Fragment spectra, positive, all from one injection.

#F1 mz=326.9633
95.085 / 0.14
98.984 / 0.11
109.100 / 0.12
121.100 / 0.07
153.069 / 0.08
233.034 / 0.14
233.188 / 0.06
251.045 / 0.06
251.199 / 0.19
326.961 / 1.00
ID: Small ions: 121.100 C9H13+, 109.100 C8H13+, 95.085 C7H11+. No formula scored well. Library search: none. Eluted at 25 s.

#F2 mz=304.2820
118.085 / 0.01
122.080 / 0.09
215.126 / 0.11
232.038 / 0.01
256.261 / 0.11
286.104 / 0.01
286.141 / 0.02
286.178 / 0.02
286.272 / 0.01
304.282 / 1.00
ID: Ion formula C17H38NO3+; adduct and structure open. Eluted at 27 s.
Peaks:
  m/z 118.085 C5H12NO2+ (loss of C12H26O)
  m/z 122.080 C4H12NO3+ (loss of C13H26)
  m/z 256.261 C16H34NO+ (loss of CH4O2)
  m/z 286.272 C17H36NO2+ (loss of H2O)
  m/z 304.282 C17H38NO3+ (precursor)

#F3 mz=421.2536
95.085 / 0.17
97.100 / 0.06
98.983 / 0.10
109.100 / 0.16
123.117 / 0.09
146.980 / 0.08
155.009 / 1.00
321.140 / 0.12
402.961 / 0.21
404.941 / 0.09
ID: Small ions: 109.100 C8H13+, 97.100 C7H13+, 95.085 C7H11+. No formula scored well. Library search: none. Eluted at 39 s.

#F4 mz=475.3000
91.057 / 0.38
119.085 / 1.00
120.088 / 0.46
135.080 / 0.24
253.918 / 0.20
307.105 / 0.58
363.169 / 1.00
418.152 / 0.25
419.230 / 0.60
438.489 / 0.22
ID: Small ions: 135.080 C9H11O+, 119.085 C9H11+. No formula scored well. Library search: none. Eluted at 40 s.

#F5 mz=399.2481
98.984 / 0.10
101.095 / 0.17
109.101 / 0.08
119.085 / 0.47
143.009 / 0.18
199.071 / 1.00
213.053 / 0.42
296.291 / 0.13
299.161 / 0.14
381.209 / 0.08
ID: [M+H]+ of C18H39O7P; best candidate, uncertain: Tri(butoxyethyl)phosphate, CCCCOCCOP(=O)(OCCOCCCC)OCCOCCCC. Likely class: Organic phosphoric acids and derivatives. Eluted at 45 s.
Peaks:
  m/z 98.984 H4O4P+
  m/z 101.095 C6H13O+
  m/z 109.101 C8H13+
  m/z 119.085 C9H11+
  m/z 143.009 C2H8O5P+
  m/z 199.071 C6H16O5P+
  m/z 299.161 C12H28O6P+ (loss of C6H12O)
Chance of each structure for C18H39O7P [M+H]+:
  Tri(butoxyethyl)phosphate, CCCCOCCOP(=O)(OCCOCCCC)OCCOCCCC, p=62%
  tris[1-(2-methylpropoxy)ethyl] phosphate, CC(C)COC(C)OP(=O)(OC(C)OCC(C)C)OC(C)OCC(C)C, p=5%
  tris[2-(2-methylpropoxy)ethyl] phosphate, CC(C)COCCOP(=O)(OCCOCC(C)C)OCCOCC(C)C, p=3%
  something else, p=30%

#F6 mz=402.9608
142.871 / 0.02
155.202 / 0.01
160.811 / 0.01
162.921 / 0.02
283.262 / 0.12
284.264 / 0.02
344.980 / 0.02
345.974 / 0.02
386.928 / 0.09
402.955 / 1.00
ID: Likely inorganic or metal-containing ion. This scan alone may not settle the call. Eluted at 51 s.

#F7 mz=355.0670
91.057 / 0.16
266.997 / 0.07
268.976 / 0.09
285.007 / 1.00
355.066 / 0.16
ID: Likely siloxane background ion. Eluted at 67 s.

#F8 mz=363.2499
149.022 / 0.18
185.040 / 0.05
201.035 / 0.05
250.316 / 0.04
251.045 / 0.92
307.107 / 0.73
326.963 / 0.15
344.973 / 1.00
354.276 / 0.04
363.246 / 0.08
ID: Tentative composition C22H35O4+. Much of the strong signal is not assigned to this ion. Eluted at 81 s.

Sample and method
Organism: Homo sapiens
Instrument: LTQ Orbitrap Velos
Preparation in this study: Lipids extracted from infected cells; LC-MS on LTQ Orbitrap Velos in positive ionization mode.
Sample metadata: dose: MOI 5; strain: 2B4; treatment: icSARS-CoV delta ORF6 mutant infection; method: lipidomics, positive ionization, LTQ Orbitrap Velos; material: cells; time: 72 h post-infection
Study: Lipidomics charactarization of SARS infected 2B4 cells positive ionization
